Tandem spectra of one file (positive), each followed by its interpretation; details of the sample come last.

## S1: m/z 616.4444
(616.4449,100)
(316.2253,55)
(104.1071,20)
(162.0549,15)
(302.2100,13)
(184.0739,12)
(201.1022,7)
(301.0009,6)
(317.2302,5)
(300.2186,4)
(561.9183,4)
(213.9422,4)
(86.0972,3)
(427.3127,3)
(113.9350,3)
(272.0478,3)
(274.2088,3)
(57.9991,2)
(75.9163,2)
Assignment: By mass alone: 104.1071 C5H14NO+, 86.0972 C5H12N+. Formula: undetermined. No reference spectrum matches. Retention 535 s.

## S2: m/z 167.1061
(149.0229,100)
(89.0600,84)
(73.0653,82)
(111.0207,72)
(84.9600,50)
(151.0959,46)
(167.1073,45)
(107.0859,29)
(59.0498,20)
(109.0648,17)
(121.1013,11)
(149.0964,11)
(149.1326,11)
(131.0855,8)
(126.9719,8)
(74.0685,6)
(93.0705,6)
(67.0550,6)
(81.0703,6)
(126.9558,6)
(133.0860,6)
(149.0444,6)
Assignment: The ion is C10H15O2+. Retention 536 s.

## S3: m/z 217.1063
(155.0698,100) C8H11O3+ (loss of C2H6O2)
(173.0804,86) C8H13O4+ (loss of C2H4O)
(217.1056,78) C10H17O5+ (precursor)
(111.0441,58) C6H7O2+
(69.0704,55) C5H9+
(111.1166,32) C8H15+
(83.0495,19) C5H7O+
(129.0546,11) C6H9O3+ (loss of C4H8O2)
(101.0599,7) C5H9O2+
(89.0601,6) C4H9O2+
(67.0549,5) C5H7+
(113.9351,4)
Assignment: Tentatively Lactone G (AA-DEG), O=C1CCCCC(=O)OCCOCCO1 (C10H16O5, [M+H]+). (p = 0.67). Retention 536 s.
Structure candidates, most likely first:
  Lactone G (AA-DEG), O=C1CCCCC(=O)OCCOCCO1 as [M+H]+, p=67%
  bis(2-hydroxyethyl) hexanedioate, O=C(CCCCC(=O)OCCO)OCCO as [M+H-H2O]+, p=7%
  6-[2-(2-hydroxyethoxy)ethoxy]-6-oxohexanoic acid, O=C(O)CCCCC(=O)OCCOCCO as [M+H-H2O]+, p=6%
  not listed, p=20%

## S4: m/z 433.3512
(361.3086,100) C24H41O2+ (loss of H8O4)
(95.0858,99) C7H11+
(81.0703,97) C6H9+
(121.1011,72) C9H13+
(67.0548,58) C5H7+
(135.1165,52) C10H15+
(109.1012,49) C8H13+
(149.1320,49) C11H17+
(107.0857,46) C8H11+
(379.3190,42) C24H43O3+ (loss of 3 H2O)
(57.0706,38) C4H9+
(93.0701,37) C7H9+
(163.1477,32) C12H19+
(343.2993,30) C24H39O+ (loss of H10O5)
(83.0860,26) C6H11+
(69.0704,25) C5H9+
(123.1167,25) C9H15+
(362.3121,24)
(105.0699,20) C8H9+
(79.0548,20) C6H7+
(119.0856,18) C9H11+
(133.1010,18) C10H13+
Assignment: Ion C24H49O6+, likely [M+H]+ of C24H48O6; structure open. (p = 0.76). Retention 537 s.
Structure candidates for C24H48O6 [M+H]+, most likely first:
  CCCCCCCC(O)C(O)CCC(O)C(O)CCCCCCCCCCC(=O)O (in silico), p=6%
  Tetrasclerol F, CCCCCCCCCC(O)C(O)CCC(O)C(O)CCCCCCCCC(=O)O, p=4%
  not listed, p=90%

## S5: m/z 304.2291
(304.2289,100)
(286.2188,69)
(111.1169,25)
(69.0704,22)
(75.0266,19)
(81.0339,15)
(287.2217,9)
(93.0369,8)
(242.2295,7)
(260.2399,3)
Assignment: Precursor loses H2O to 286.2188. Candidate ion formulas, none certain: C16H34NO2S+ (75% of fragment height). Top candidate: [M+H]+ of C16H33NO2S. If C16H34NO2S+: assigned ions: 286.2188 C16H32NOS+, 260.2399 C15H34NS+, 111.1169 C8H15+, 93.0369 C3H9OS+, 81.0339 C5H5O+, 75.0266 C3H7S+, 69.0704 C5H9+. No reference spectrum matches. Retention 538 s.

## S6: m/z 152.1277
(73.0653,100) C4H9O+ (loss of C2H9NO2)
(89.0600,47) C4H9O2+ (loss of C2H9NO)
(135.1013,35) C6H15O3+ (loss of NH3)
(69.0341,15) C4H5O+ (loss of C2H13NO2)
(59.0498,14) C3H7O+ (loss of C3H11NO2)
(88.0046,11)
(117.0911,10) C6H13O2+ (loss of H2O + NH3)
(115.9641,8)
(97.0099,6)
(111.0444,5)
(125.0598,4)
Assignment: [M+NH4]+ of C6H14O3, probably 2-(2-Ethoxyethoxy)ethanol, CCOCCOCCO. (p = 0.78). Retention 540 s.
Structure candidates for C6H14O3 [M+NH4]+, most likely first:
  2-(2-Ethoxyethoxy)ethanol, CCOCCOCCO, p=78%
  not listed, p=22%

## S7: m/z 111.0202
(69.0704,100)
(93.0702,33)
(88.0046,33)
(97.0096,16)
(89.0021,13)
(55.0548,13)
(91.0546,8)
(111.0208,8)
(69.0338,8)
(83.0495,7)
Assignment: Ion formula probably C4H8KO+. This ion alone may not settle the call. Much of the strong signal is not assigned to this ion. Retention 540 s.

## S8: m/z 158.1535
(158.1535,100) C9H20NO+ (precursor)
(102.0915,26) C5H12NO+ (loss of C4H8)
(117.9598,11)
(95.0857,5) C7H11+ (loss of C2H9NO)
(141.0178,3)
(57.0341,2) C3H5O+
(59.0496,2) C3H7O+ (loss of C6H13N)
(72.9188,2)
(73.0654,2) C4H9O+ (loss of C5H11N)
(57.0705,2) C4H9+
(71.0498,2) C4H7O+ (loss of C5H13N)
(112.0838,1)
Assignment: Ion C9H20NO+, likely [M+H]+ of C9H19NO; structure open. (p = 0.88). Retention 542 s.
Structure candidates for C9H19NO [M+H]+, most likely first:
  N,N-dibutylformamide, CCCCN(C=O)CCCC, p=49%
  not listed, p=51%

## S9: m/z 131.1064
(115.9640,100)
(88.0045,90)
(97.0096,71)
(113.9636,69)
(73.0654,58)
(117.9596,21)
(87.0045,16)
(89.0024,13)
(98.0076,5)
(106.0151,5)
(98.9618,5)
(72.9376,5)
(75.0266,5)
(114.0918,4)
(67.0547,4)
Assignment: Ion C7H15O2+, likely [M+H]+ of C7H14O2; structure open. Much of the strong signal is not assigned to this ion. Retention 543 s.

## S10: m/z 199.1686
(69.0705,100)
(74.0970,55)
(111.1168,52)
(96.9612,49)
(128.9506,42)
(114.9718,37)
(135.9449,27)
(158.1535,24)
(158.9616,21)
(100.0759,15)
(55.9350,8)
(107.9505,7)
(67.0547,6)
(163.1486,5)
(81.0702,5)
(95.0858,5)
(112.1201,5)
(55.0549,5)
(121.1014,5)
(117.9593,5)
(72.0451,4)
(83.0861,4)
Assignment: The ion is C12H23O2+. A better scan would help confirm this. Much of the strong signal is not assigned to this ion. Retention 544 s.

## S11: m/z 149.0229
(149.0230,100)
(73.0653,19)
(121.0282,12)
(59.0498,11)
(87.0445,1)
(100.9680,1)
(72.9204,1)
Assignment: The ion is C8H5O3+. Retention 544 s.

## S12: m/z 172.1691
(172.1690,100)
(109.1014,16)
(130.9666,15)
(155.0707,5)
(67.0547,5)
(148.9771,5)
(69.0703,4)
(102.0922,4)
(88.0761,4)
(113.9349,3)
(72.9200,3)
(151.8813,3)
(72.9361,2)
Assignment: Ion C10H22NO+, likely [M+H]+ of C10H21NO; structure open. Retention 545 s.

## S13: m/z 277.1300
(157.0492,100) C8H8NNaO+•
(129.0181,18) C6H4NNaO+•
(115.0391,18) C6H6NNa+•
(133.0495,10)
(105.0184,6)
(158.0532,5)
(139.0025,4)
Assignment: Ion C16H18N2NaO+, likely [M+Na]+ of C16H18N2O; structure open. This ion alone may not settle the call. (p = 0.80). Retention 545 s.

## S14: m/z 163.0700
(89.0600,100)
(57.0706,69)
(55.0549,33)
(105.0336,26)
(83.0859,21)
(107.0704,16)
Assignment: By mass alone: 107.0704 C4H11O3+, 89.0600 C4H9O2+. Candidate ion formulas, none certain: C5H11N2O4+ (60% of fragment height). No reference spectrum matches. Retention 546 s.

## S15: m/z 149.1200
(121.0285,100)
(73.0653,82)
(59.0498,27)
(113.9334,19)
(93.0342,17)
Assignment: Formula: undetermined. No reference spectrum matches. Retention 546 s.

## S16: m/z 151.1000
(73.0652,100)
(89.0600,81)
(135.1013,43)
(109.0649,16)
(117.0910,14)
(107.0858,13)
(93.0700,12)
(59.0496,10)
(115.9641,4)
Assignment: By mass alone: 109.0649 C7H9O+, 107.0858 C8H11+, 93.0700 C7H9+. Formula: undetermined. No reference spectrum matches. Retention 546 s.

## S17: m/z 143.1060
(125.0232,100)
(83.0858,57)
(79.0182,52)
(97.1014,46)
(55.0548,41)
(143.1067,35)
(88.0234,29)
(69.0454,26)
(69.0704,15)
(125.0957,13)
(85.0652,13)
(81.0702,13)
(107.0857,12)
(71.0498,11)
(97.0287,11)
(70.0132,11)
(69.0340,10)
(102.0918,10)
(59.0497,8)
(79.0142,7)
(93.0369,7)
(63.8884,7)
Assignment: Ion C8H15O2+, likely [M+H]+ of C8H14O2; structure open. Retention 547 s.

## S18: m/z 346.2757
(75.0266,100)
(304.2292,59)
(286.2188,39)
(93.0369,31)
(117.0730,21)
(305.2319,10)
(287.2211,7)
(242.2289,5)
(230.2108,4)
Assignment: Precursor loses C3H6 to 304.2292. Candidate ion formulas, none certain: C19H40NO2S+ (79% of fragment height). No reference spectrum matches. Retention 549 s.

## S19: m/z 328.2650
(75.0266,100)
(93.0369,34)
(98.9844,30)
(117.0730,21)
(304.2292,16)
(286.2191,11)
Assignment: Precursor loses C3H6 to 286.2191. Candidate ion formulas, none certain: C19H38NOS+ (63% of fragment height). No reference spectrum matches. Retention 549 s.

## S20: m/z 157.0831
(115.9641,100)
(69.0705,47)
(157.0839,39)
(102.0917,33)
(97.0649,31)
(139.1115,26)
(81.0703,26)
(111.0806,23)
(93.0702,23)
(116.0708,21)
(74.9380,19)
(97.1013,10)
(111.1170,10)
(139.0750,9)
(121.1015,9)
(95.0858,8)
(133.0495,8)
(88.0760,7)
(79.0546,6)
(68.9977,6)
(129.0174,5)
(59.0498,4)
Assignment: Ion formula probably C6H14NaO3+. This ion alone may not settle the call. Much of the strong signal is not assigned to this ion. Retention 549 s.

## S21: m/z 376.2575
(376.2580,100) C21H34N3O3+ (precursor)
(302.1850,12) C17H24N3O2+ (loss of C4H10O)
(293.1841,9) C16H25N2O3+ (loss of C5H9N)
(292.2002,4) C16H26N3O2+ (loss of C5H8O)
(209.1276,3) C11H17N2O2+
(358.2457,2)
(303.1893,1)
(275.1739,1) C16H23N2O2+
(57.0704,1) C4H9+
(162.0540,1) C9H8NO2+
Assignment: [M+H]+ of C21H33N3O3, probably CC(C)(C)C(=O)Nc1cc(NC(=O)C(C)(C)C)cc(NC(=O)C(C)(C)C)c1. (p = 0.76). Retention 550 s.
Structure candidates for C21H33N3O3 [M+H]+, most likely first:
  CC(C)(C)C(=O)Nc1cc(NC(=O)C(C)(C)C)cc(NC(=O)C(C)(C)C)c1, p=76%
  not listed, p=24%

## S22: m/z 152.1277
(73.0653,100) C4H9O+ (loss of C2H9NO2)
(89.0600,51) C4H9O2+ (loss of C2H9NO)
(135.1012,36) C6H15O3+ (loss of NH3)
(117.0909,16) C6H13O2+ (loss of H2O + NH3)
(69.0340,16) C4H5O+ (loss of C2H13NO2)
(59.0498,11) C3H7O+ (loss of C3H11NO2)
(88.0044,9)
(115.9641,6)
(111.0441,4)
(97.0096,4)
(74.0686,4)
Assignment: [M+NH4]+ of C6H14O3, probably 2-(2-Ethoxyethoxy)ethanol, CCOCCOCCO. (p = 0.78). Retention 551 s.
Structure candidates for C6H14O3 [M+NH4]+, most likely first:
  2-(2-Ethoxyethoxy)ethanol, CCOCCOCCO, p=78%
  not listed, p=22%

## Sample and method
The study covers: Bacteria, Fungi
Acquired on: Q Exactive Plus
Setting: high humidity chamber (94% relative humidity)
Material: building material coupon swab
Dataset: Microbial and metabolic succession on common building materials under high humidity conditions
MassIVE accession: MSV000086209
